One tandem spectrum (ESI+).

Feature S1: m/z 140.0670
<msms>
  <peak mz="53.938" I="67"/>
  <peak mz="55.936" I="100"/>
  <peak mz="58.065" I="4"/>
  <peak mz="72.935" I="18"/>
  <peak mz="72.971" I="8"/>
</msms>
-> Composition C5H11NNaO2+; not identified further. Another ion of the same compound would help confirm this. Some main peaks are unassigned, so the spectrum may be mixed. Retention 31 s.

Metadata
Source: Antarctic bacteria
Acquired on: Agilent QTOF
Study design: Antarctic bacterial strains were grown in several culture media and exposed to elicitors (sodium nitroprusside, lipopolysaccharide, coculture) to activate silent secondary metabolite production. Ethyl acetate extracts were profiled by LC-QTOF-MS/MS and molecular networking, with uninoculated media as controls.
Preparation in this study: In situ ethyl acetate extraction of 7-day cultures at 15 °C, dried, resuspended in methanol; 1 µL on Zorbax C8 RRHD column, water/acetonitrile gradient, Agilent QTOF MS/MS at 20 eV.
Medium: CGA
Treatment: lipopolysaccharide (LPS)
Project: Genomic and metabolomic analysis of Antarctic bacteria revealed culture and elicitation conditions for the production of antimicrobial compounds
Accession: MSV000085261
